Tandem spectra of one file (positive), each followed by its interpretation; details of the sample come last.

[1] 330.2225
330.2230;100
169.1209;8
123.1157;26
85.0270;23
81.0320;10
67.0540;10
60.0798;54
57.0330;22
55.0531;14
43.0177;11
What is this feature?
Ion C17H32NO5+, likely [M+H]+ of C17H31NO5; structure open. Confidence 0.89. RT = 7.4 min Collision energy 20.
Peak assignments: m/z 43.0177 C2H3O+ | m/z 55.0531 C4H7+ | m/z 57.0330 C3H5O+ | m/z 60.0798 C3H10N+ | m/z 67.0540 C5H7+ | m/z 81.0320 C5H5O+ | m/z 85.0270 C4H5O2+ | m/z 123.1157 C9H15+ | m/z 169.1209 C10H17O2+ | m/z 330.2230 C17H32NO5+ precursor

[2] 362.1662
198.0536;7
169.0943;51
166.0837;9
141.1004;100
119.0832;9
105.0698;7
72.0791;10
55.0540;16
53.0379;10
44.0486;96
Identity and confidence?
Low-mass fragments fit 72.0791 C4H10N+, 55.0540 C4H7+, 44.0486 C2H6N+. RT = 7.4 min Collision energy 20.

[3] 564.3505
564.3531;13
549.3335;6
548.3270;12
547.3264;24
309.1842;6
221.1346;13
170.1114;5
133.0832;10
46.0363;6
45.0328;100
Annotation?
Tentatively dodecaethylene glycol, OCCOCCOCCOCCOCCOCCOCCOCCOCCOCCOCCOCCO or a related isomer (C24H50O13, [M+NH4]+). Confidence 0.62. RT = 7.4 min Collision energy 20.
Peak assignments: m/z 45.0328 C2H5O+ | m/z 221.1346 C10H21O5+ | m/z 309.1842 C21H25O2+ | m/z 547.3264 C24H51O13+ | m/z 564.3531 C24H54NO13+ precursor
Ranked candidates for C24H50O13 [M+NH4]+: 0.43 dodecaethylene glycol, OCCOCCOCCOCCOCCOCCOCCOCCOCCOCCOCCOCCO | 0.57 not listed

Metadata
Organism: Homo sapiens
MS platform: Bruker TIMS tof MS
Material: urine
Extract: FASP filtrate
Run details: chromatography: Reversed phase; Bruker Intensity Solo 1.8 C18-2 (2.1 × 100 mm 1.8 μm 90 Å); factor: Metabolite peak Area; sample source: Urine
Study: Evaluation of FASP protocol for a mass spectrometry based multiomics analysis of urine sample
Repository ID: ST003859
